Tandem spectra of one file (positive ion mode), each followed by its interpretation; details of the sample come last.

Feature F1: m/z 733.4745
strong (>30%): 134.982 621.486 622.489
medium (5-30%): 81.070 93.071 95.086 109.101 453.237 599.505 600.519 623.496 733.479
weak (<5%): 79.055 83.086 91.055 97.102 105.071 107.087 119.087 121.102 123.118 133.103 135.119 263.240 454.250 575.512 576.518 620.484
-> [M+Na]+ of C40H71O8P; a weak lead is CCCCCC=CCC=CCCCCCCCC(=O)OCC(COP(=O)(O)OC)OC(=O)CCCCCCCC=CCC=CCCCCC or something close to it. Eluted at 6.2 min.
Assigned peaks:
- 81.070 = C6H9+
- 93.071 = C7H9+
- 95.086 = C7H11+
- 109.101 = C8H13+
- 134.982 = CH5NaO4P+
- 453.237 = C22H39NaO6P+
- 733.479 = C40H71NaO8P+ (precursor)
Ranked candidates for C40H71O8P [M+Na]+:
- CCCCCC=CCC=CCCCCCCCC(=O)OCC(COP(=O)(O)OC)OC(=O)CCCCCCCC=CCC=CCCCCC: 61%
- CCC=CCC=CCC=CCCCCCCCCCC(=O)OC(COC(=O)CCCCCCCC=CCCCCCC)COP(=O)(O)OC: 4%
- not listed: 35%

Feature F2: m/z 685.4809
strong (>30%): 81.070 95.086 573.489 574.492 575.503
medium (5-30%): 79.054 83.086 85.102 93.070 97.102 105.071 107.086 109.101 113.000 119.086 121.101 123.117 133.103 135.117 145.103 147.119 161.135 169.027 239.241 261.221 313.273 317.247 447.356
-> [M+H]+ of C38H69O8P; a weak lead is CCC=CCC=CCC=CCCCCCCCC(=O)OC(COC(=O)CCCCCCCCCCCCCCC)COP(=O)(O)OC or something close to it. Eluted at 6.2 min.
Assigned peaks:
- 79.054 = C6H7+
- 81.070 = C6H9+
- 83.086 = C6H11+
- 85.102 = C6H13+
- 93.070 = C7H9+
- 95.086 = C7H11+
- 97.102 = C7H13+
- 105.071 = C8H9+
- 107.086 = C8H11+
- 109.101 = C8H13+
- 113.000 = CH6O4P+
- 119.086 = C9H11+
- 121.101 = C9H13+
- 123.117 = C9H15+
- 135.117 = C10H15+
- 169.027 = C4H10O5P+
- 261.221 = C18H29O+
- 313.273 = C19H37O3+
- 317.247 = C21H33O2+
- 573.489 = C37H65O4+
- 575.503 = C37H67O4+
Ranked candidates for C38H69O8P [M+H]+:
- CCC=CCC=CCC=CCCCCCCCC(=O)OC(COC(=O)CCCCCCCCCCCCCCC)COP(=O)(O)OC: 53%
- CCC=CCC=CCC=CCCCCCCCC(=O)OCC(COP(=O)(O)OC)OC(=O)CCCCCCCCCCCCCCC (in silico): 3%
- not listed: 44%

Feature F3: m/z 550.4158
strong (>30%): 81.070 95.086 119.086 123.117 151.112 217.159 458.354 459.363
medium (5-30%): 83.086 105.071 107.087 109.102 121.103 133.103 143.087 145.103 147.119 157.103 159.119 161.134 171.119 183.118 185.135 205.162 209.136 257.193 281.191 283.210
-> Small ions: 123.117 C9H15+, 119.086 C9H11+, 109.102 C8H13+, 107.087 C8H11+, 95.086 C7H11+, 83.086 C6H11+, 81.070 C6H9+. No confident formula. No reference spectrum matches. Eluted at 6.2 min.

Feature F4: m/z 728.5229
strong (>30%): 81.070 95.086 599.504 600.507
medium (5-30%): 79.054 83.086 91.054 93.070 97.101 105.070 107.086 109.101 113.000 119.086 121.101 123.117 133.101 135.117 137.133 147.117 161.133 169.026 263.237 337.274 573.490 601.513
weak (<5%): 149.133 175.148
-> Likely CCCCCC=CCC=CCCCCCCCC(=O)OCC(COP(=O)(O)OC)OC(=O)CCCCCCCC=CCC=CCCCCC or a close isomer (C40H71O8P, [M+NH4]+). Eluted at 6.2 min.
Assigned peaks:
- 79.054 = C6H7+
- 81.070 = C6H9+
- 83.086 = C6H11+
- 91.054 = C7H7+
- 93.070 = C7H9+
- 95.086 = C7H11+
- 97.101 = C7H13+
- 105.070 = C8H9+
- 107.086 = C8H11+
- 109.101 = C8H13+
- 113.000 = CH6O4P+
- 119.086 = C9H11+
- 121.101 = C9H13+
- 123.117 = C9H15+
- 133.101 = C10H13+
- 135.117 = C10H15+
- 137.133 = C10H17+
- 147.117 = C11H15+
- 149.133 = C11H17+
- 161.133 = C12H17+
- 169.026 = C4H10O5P+
- 175.148 = C13H19+
- 263.237 = C18H31O+
- 337.274 = C21H37O3+
- 573.490 = C37H65O4+
- 599.504 = C39H67O4+
Ranked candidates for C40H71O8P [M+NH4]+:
- CCCCCC=CCC=CCCCCCCCC(=O)OCC(COP(=O)(O)OC)OC(=O)CCCCCCCC=CCC=CCCCCC: 72%
- CCC=CCC=CCC=CCCCCCCCCCC(=O)OC(COC(=O)CCCCCCCC=CCCCCCC)COP(=O)(O)OC: 3%
- not listed: 25%

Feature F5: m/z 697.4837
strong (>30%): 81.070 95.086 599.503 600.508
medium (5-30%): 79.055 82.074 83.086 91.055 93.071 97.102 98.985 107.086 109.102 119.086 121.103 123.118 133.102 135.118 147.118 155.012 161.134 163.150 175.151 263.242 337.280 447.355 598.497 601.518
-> A weak lead: PA 36:4, C39H69O8P, [M+H]+. Eluted at 6.2 min.
Assigned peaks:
- 79.055 = C6H7+
- 81.070 = C6H9+
- 83.086 = C6H11+
- 91.055 = C7H7+
- 93.071 = C7H9+
- 95.086 = C7H11+
- 97.102 = C7H13+
- 98.985 = H4O4P+
- 107.086 = C8H11+
- 109.102 = C8H13+
- 119.086 = C9H11+
- 123.118 = C9H15+
- 133.102 = C10H13+
- 599.503 = C39H67O4+ (loss of H3PO4)
- 601.518 = C39H69O4+ (loss of HO4P)

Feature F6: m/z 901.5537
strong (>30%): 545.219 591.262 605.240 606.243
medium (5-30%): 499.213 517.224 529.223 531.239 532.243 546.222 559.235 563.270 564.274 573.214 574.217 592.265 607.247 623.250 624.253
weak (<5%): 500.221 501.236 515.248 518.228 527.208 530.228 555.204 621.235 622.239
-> Best ion formula, uncertain: C55H73N4O7+. A better scan would help confirm this. Eluted at 6.2 min.
Assigned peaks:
- 545.219 = C33H29N4O4+
- 559.235 = C34H31N4O4+
- 563.270 = C36H37NO5+•
- 573.214 = C34H29N4O5+
- 591.262 = C35H35N4O5+
- 605.240 = C35H33N4O6+
- 623.250 = C35H35N4O7+
Ranked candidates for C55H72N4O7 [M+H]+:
- C=Cc1c(C)c2cc3nc(c4c5[nH]c(cc6nc(cc1[nH]2)C(C=O)=C6CC)c(C)c5C(=O)C4(O)C(=O)OC)C(CCC(=O)OCC=C(C)CCCC(C)CCCC(C)CCCC(C)C)C3C: 19%
- not listed: 81%

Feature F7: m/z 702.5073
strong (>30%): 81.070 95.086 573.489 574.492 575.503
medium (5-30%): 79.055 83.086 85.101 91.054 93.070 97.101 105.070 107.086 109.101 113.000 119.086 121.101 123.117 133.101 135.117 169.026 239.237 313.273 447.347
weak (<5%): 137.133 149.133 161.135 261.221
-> Best ion formula, uncertain: C38H73NO8P+. Eluted at 6.2 min.
Assigned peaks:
- 79.055 = C6H7+
- 81.070 = C6H9+
- 83.086 = C6H11+
- 85.101 = C6H13+
- 91.054 = C7H7+
- 93.070 = C7H9+
- 95.086 = C7H11+
- 97.101 = C7H13+
- 105.070 = C8H9+
- 107.086 = C8H11+
- 109.101 = C8H13+
- 113.000 = CH6O4P+
- 119.086 = C9H11+
- 121.101 = C9H13+
- 123.117 = C9H15+
- 133.101 = C10H13+
- 135.117 = C10H15+
- 137.133 = C10H17+
- 169.026 = C4H10O5P+
- 239.237 = C16H31O+
- 261.221 = C18H29O+
- 313.273 = C19H37O3+
- 447.347 = C28H47O4+
- 573.489 = C37H65O4+
- 575.503 = C37H67O4+
Ranked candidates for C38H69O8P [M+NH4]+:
- CCC=CCC=CCC=CCCCCCCCC(=O)OC(COC(=O)CCCCCCCCCCCCCCC)COP(=O)(O)OC: 13%
- not listed: 87%

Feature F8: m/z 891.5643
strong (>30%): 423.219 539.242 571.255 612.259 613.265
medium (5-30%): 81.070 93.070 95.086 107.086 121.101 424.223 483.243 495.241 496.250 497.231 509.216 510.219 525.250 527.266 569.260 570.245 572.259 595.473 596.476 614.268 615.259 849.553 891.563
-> Losses from the precursor: C2H2O to 849.553. Small ions: 121.101 C9H13+, 107.086 C8H11+, 95.086 C7H11+, 93.070 C7H9+, 81.070 C6H9+. No confident formula. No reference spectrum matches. Eluted at 6.3 min.

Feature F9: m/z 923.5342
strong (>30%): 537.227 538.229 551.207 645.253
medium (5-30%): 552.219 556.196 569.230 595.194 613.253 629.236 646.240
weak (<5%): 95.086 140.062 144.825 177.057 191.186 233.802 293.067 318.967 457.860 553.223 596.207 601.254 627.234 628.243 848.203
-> Best ion formula, uncertain: C55H72N4NaO7+. This ion alone may not settle the call. Eluted at 6.3 min.
Assigned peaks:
- 552.219 = C37H30NO4+
- 595.194 = C34H28N4NaO5+

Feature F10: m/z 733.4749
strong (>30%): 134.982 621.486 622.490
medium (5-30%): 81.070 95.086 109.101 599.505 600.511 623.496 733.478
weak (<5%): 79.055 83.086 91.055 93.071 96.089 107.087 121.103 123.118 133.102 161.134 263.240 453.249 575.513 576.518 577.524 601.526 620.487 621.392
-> [M+Na]+ of C40H71O8P; a weak lead is CCCCCC=CCC=CCCCCCCCC(=O)OCC(COP(=O)(O)OC)OC(=O)CCCCCCCC=CCC=CCCCCC or something close to it. A better scan would help confirm this. Eluted at 6.3 min.
Assigned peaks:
- 79.055 = C6H7+
- 81.070 = C6H9+
- 93.071 = C7H9+
- 95.086 = C7H11+
- 109.101 = C8H13+
- 134.982 = CH5NaO4P+
- 733.478 = C40H71NaO8P+ (precursor)
Ranked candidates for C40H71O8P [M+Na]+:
- CCCCCC=CCC=CCCCCCCCC(=O)OCC(COP(=O)(O)OC)OC(=O)CCCCCCCC=CCC=CCCCCC: 51%
- CCC=CCC=CCC=CCCCCCCCCCC(=O)OC(COC(=O)CCCCCCCC=CCCCCCC)COP(=O)(O)OC: 3%
- not listed: 46%

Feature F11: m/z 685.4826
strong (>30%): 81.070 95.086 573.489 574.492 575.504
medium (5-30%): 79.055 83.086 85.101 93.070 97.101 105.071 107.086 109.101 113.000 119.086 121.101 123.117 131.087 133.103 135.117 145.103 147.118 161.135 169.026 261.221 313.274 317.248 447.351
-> [M+H]+ of C38H69O8P; a weak lead is CCC=CCC=CCC=CCCCCCCCC(=O)OC(COC(=O)CCCCCCCCCCCCCCC)COP(=O)(O)OC or something close to it. Eluted at 6.3 min.
Assigned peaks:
- 79.055 = C6H7+
- 81.070 = C6H9+
- 83.086 = C6H11+
- 85.101 = C6H13+
- 93.070 = C7H9+
- 95.086 = C7H11+
- 97.101 = C7H13+
- 105.071 = C8H9+
- 107.086 = C8H11+
- 109.101 = C8H13+
- 113.000 = CH6O4P+
- 119.086 = C9H11+
- 121.101 = C9H13+
- 123.117 = C9H15+
- 135.117 = C10H15+
- 169.026 = C4H10O5P+
- 261.221 = C18H29O+
- 313.274 = C19H37O3+
- 317.248 = C21H33O2+
- 573.489 = C37H65O4+
- 575.504 = C37H67O4+
Ranked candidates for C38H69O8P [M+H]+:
- CCC=CCC=CCC=CCCCCCCCC(=O)OC(COC(=O)CCCCCCCCCCCCCCC)COP(=O)(O)OC: 53%
- CCC=CCC=CCC=CCCCCCCCC(=O)OCC(COP(=O)(O)OC)OC(=O)CCCCCCCCCCCCCCC (in silico): 3%
- not listed: 44%

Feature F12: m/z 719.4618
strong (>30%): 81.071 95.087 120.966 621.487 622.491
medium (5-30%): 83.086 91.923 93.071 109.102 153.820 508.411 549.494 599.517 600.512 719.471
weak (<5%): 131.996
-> Best ion formula, uncertain: C39H69NaO8P+. Eluted at 6.3 min.
Assigned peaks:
- 81.071 = C6H9+
- 83.086 = C6H11+
- 93.071 = C7H9+
- 95.087 = C7H11+
- 109.102 = C8H13+
- 621.487 = C39H66NaO4+ (loss of H3PO4)
- 719.471 = C39H69NaO8P+ (precursor)

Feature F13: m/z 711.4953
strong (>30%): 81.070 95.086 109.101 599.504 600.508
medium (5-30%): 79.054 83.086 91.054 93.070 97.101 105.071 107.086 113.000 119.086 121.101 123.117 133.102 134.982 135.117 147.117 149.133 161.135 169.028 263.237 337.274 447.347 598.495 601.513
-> Likely CCCCCC=CCC=CCCCCCCCC(=O)OCC(COP(=O)(O)OC)OC(=O)CCCCCCCC=CCC=CCCCCC or a close isomer (C40H71O8P, [M+H]+). Eluted at 6.3 min.
Assigned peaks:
- 79.054 = C6H7+
- 81.070 = C6H9+
- 83.086 = C6H11+
- 91.054 = C7H7+
- 93.070 = C7H9+
- 95.086 = C7H11+
- 97.101 = C7H13+
- 105.071 = C8H9+
- 107.086 = C8H11+
- 109.101 = C8H13+
- 113.000 = CH6O4P+
- 119.086 = C9H11+
- 121.101 = C9H13+
- 123.117 = C9H15+
- 133.102 = C10H13+
- 135.117 = C10H15+
- 147.117 = C11H15+
- 149.133 = C11H17+
- 263.237 = C18H31O+
- 337.274 = C21H37O3+
- 447.347 = C28H47O4+
- 598.495 = C39H66O4+•
- 599.504 = C39H67O4+
Ranked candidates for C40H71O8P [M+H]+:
- CCCCCC=CCC=CCCCCCCCC(=O)OCC(COP(=O)(O)OC)OC(=O)CCCCCCCC=CCC=CCCCCC: 21%
- not listed: 79%

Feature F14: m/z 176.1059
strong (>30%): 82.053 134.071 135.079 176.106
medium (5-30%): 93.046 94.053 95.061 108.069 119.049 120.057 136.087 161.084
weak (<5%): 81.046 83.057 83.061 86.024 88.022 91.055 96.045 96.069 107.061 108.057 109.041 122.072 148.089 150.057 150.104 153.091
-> Small ions: 136.087 C7H10N3+. No confident formula. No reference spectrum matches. Eluted at 6.3 min.

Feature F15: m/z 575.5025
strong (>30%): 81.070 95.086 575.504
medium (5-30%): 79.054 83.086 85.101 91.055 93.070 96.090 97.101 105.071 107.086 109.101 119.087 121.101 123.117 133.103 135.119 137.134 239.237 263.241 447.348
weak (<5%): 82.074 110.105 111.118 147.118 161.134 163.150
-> Small ions: 123.117 C9H15+, 121.101 C9H13+, 119.087 C9H11+, 109.101 C8H13+, 107.086 C8H11+, 105.071 C8H9+, 97.101 C7H13+, 95.086 C7H11+, 93.070 C7H9+, 91.055 C7H7+, 85.101 C6H13+, 83.086 C6H11+, 81.070 C6H9+, 79.054 C6H7+. Tentative formulas, best first: C37H67O4+ 0.50. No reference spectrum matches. Eluted at 6.3 min.

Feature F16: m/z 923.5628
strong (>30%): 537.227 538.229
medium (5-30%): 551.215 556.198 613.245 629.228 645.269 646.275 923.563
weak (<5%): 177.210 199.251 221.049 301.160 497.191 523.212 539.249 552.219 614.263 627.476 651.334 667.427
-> Best ion formula, uncertain: C56H76N4NaO6+. This ion alone may not settle the call. Eluted at 6.3 min.
Assigned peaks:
- 551.215 = C31H32N2NaO6+
- 556.198 = C33H29N2NaO5+•
- 613.245 = C35H34N4NaO5+
- 923.563 = C56H76N4NaO6+ (precursor)

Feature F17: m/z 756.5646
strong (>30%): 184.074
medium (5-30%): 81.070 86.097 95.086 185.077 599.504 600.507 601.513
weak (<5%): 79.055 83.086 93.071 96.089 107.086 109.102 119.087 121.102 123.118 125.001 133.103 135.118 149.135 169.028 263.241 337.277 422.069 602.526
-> Small ions: 95.086 C7H11+, 86.097 C5H12N+, 81.070 C6H9+. No confident formula. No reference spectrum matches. Eluted at 6.3 min.

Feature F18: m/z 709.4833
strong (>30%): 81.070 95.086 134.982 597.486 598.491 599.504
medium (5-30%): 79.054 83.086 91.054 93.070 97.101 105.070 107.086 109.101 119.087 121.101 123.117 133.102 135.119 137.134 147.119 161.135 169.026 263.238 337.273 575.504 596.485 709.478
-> C38H71NaO8P+; most likely C38H71O8P as [M+Na]+. No structure assigned. Eluted at 6.3 min.
Assigned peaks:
- 79.054 = C6H7+
- 81.070 = C6H9+
- 83.086 = C6H11+
- 91.054 = C7H7+
- 93.070 = C7H9+
- 95.086 = C7H11+
- 97.101 = C7H13+
- 105.070 = C8H9+
- 107.086 = C8H11+
- 109.101 = C8H13+
- 121.101 = C9H13+
- 123.117 = C9H15+
- 133.102 = C10H13+
- 134.982 = CH5NaO4P+
- 263.238 = C18H31O+
- 598.491 = C37H67NaO4+•
- 599.504 = C37H68NaO4+
- 709.478 = C38H71NaO8P+ (precursor)
Ranked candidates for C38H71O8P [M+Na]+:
- CCCCCC=CCC=CCCCCCCCC(=O)OC(COC(=O)CCCCCCCCCCCCCCC)COP(=O)(O)OC: 30%
- CCCC=CCC=CCCCCCCCC(=O)OC(COC(=O)CCCCCCCCCCCCCCCCC)COP(=O)(O)OC: 7%
- not listed: 63%

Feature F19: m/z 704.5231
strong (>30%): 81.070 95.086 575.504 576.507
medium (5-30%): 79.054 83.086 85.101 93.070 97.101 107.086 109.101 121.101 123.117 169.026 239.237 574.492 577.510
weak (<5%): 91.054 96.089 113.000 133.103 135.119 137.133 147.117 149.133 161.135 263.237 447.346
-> C38H75NO8P+; most likely C38H71O8P as [M+NH4]+. No structure assigned. Eluted at 6.3 min.
Assigned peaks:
- 79.054 = C6H7+
- 81.070 = C6H9+
- 83.086 = C6H11+
- 85.101 = C6H13+
- 93.070 = C7H9+
- 95.086 = C7H11+
- 97.101 = C7H13+
- 107.086 = C8H11+
- 109.101 = C8H13+
- 121.101 = C9H13+
- 123.117 = C9H15+
- 137.133 = C10H17+
- 169.026 = C4H10O5P+
- 239.237 = C16H31O+
- 575.504 = C37H67O4+
Ranked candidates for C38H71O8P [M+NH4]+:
- CCCCCC=CCC=CCCCCCCCC(=O)OC(COC(=O)CCCCCCCCCCCCCCC)COP(=O)(O)OC: 30%
- CCCCCC=CCC=CCCCCCCCC(=O)OCC(COP(=O)(O)OC)OC(=O)CCCCCCCCCCCCCCC (in silico): 4%
- not listed: 66%

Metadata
Organism: Zea mays
Acquired on: Q-Exactive
Study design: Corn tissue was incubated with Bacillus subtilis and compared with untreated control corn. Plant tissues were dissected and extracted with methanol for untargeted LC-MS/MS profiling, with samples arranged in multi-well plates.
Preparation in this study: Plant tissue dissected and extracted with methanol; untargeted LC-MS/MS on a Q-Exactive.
Treatment: untreated control
Material: corn plant tissue
Extract: methanol
Study: Corn-Bacillus Interaction V
